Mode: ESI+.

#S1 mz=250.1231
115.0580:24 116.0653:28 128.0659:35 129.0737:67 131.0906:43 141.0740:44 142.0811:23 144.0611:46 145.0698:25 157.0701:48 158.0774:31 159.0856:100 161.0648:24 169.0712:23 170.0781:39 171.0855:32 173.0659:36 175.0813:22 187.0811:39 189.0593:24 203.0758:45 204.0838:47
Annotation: Precursor loses C2H6O to 204.0838. Candidate ion formulas, none certain: C9H20N3O3S+ (100% of fragment height). RT = 197 s

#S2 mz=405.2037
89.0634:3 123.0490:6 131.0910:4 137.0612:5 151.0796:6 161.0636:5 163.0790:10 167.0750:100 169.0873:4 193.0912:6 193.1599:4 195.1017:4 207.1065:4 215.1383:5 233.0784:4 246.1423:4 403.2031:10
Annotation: Best ion formula, uncertain: C21H29N2O6+. Another ion of the same compound would help confirm this. RT = 210 s

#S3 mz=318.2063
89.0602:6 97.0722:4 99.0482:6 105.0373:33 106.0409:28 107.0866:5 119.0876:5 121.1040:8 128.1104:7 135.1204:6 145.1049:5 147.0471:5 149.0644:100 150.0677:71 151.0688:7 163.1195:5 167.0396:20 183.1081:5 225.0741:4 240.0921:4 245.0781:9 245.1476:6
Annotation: Main product ions: 121.1040 C9H13+, 107.0866 C8H11+. The ion is C19H28NO3+. Much of the strong signal is not assigned to this ion. RT = 210 s

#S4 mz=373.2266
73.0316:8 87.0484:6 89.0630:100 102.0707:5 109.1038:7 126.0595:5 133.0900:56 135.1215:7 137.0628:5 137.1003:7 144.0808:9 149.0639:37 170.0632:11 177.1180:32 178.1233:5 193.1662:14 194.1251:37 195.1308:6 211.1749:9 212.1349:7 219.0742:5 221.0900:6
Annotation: Precursor loses C6H12O6 to 193.1662. Best ion formula, uncertain: C19H33O7+. Much of the strong signal is not assigned to this ion. RT = 216 s

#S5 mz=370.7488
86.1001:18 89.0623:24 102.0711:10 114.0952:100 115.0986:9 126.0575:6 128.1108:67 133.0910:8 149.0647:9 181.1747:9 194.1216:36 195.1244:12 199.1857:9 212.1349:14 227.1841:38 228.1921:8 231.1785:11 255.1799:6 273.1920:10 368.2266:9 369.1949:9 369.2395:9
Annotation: Small ions: 126.0575 C6H8NO2+, 89.0623 C4H9O2+. RT = 218 s

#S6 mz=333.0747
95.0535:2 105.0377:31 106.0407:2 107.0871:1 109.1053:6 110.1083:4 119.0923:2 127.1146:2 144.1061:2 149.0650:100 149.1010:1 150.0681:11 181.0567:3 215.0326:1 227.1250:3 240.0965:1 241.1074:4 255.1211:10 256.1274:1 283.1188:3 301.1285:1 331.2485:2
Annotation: Candidate ion formulas, none certain: C12H17N2O7S+ (61% of fragment height). RT = 234 s

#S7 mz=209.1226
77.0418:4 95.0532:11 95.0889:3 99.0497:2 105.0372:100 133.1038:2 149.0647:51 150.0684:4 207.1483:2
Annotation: Candidate ion formulas, none certain: C9H21O3S+ (67% of fragment height). RT = 243 s

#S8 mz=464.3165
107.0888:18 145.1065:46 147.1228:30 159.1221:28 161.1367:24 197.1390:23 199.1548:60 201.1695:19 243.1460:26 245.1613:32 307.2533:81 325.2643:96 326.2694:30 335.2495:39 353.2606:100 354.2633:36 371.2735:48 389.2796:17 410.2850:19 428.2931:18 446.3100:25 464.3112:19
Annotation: Precursor loses H2O to 446.3100, 3 H2O to 410.2850. RT = 250 s

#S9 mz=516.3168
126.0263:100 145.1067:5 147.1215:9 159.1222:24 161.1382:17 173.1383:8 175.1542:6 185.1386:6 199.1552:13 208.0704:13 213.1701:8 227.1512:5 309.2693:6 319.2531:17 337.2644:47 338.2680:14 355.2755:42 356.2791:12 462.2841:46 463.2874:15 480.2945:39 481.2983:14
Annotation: Precursor loses 2 H2O to 480.2945, 3 H2O to 462.2841. RT = 255 s

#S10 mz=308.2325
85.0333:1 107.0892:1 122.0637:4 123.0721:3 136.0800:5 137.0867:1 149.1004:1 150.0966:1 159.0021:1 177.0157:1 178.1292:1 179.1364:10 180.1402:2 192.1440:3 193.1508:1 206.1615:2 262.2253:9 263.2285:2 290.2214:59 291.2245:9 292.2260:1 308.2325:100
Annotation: Precursor loses H2O to 290.2214. Candidate ion formulas, none certain: C17H30N3O2+ (28% of fragment height). If right, neutral C17H29N3O2, [M+H]+. RT = 255 s

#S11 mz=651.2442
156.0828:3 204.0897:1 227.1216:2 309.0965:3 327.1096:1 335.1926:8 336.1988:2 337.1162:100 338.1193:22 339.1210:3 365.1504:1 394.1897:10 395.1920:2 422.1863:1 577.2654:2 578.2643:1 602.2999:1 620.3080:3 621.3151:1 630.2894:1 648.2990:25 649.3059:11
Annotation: Best ion formula, uncertain: C34H36N4NaO8+. RT = 262 s

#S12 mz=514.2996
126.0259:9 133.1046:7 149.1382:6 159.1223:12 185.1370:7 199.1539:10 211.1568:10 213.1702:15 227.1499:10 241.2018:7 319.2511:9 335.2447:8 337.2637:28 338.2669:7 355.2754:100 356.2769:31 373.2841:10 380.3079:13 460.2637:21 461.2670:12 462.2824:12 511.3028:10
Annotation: Unknown. RT = 263 s

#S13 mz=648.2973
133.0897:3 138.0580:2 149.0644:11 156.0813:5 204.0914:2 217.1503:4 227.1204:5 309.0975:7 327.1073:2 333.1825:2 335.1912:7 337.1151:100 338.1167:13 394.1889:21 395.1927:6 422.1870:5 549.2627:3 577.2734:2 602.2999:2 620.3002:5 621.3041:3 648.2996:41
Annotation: Candidate ion formulas, none certain: C32H46N3O9S+ (97% of fragment height). RT = 264 s

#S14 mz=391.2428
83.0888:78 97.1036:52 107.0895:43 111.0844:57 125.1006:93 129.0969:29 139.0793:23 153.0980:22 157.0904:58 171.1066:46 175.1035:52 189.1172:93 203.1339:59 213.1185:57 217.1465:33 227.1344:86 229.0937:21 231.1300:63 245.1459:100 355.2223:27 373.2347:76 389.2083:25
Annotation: Precursor loses H2O to 373.2347, 2 H2O to 355.2223. Best ion formula, uncertain: C21H36NaO5+. Another ion of the same compound would help confirm this. Much of the strong signal is not assigned to this ion. RT = 267 s

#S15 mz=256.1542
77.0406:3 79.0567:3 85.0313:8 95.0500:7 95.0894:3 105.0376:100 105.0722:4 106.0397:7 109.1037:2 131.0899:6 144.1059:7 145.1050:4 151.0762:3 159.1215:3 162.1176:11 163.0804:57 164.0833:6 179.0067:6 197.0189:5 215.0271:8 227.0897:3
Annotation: The ion is C13H22NO4+. This scan alone may not settle the call. Much of the strong signal is not assigned to this ion. RT = 267 s

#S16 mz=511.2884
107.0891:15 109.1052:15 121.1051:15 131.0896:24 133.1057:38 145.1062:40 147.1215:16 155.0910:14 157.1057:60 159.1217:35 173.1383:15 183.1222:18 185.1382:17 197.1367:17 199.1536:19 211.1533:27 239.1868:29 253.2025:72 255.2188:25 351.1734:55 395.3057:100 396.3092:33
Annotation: Unknown. RT = 269 s

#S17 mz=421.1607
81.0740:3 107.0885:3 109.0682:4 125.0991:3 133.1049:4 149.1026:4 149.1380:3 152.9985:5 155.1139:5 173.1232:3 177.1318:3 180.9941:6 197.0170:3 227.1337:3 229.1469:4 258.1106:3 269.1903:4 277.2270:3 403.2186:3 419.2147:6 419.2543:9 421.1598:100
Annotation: Best ion formula, uncertain: C23H26NaO6+. Another ion of the same compound would help confirm this. RT = 271 s

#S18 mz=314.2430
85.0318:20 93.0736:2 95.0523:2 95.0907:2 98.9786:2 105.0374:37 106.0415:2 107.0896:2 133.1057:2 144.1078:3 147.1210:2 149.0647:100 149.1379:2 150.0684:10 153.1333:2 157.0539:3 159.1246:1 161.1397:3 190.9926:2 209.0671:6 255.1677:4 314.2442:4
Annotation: Best ion formula, uncertain: C18H33O4+. The selected precursor is its M+1 isotope peak. RT = 276 s

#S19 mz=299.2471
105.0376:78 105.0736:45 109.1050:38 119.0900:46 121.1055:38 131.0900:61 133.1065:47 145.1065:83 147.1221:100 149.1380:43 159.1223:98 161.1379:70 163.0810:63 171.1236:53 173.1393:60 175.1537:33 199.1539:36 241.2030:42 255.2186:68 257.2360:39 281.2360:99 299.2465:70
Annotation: Precursor loses H2O to 281.2360, C2H2O to 257.2360. RT = 278 s

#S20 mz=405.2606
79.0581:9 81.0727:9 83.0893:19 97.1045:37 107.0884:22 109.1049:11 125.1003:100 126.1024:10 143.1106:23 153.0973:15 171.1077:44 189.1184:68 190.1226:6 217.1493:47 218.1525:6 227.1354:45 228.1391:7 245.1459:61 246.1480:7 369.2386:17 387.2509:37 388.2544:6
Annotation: Precursor loses H2O to 387.2509, 2 H2O to 369.2386. RT = 283 s

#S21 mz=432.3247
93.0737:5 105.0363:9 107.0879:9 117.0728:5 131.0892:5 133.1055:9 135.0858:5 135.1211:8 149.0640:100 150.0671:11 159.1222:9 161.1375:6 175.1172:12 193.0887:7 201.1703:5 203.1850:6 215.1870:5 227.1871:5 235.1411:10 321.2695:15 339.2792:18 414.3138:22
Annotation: Precursor loses H2O to 414.3138. Small ions: 107.0879 C8H11+. RT = 286 s

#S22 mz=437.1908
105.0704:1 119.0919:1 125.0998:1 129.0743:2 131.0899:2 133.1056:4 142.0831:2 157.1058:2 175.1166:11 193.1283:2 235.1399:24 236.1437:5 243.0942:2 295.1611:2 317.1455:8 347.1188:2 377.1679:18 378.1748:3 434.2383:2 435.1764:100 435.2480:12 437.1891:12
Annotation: Candidate ion formulas, none certain: C25H29N2O3S+ (83% of fragment height). RT = 288 s

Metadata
Sample origin: Homo sapiens
MS platform: maXis
Preparation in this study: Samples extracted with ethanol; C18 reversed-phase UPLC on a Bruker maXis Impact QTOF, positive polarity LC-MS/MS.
Run details: clinical group: healthy late preterm infant; material: feces; method: C18 RP-UPLC maXis Impact positive mode
Keywords: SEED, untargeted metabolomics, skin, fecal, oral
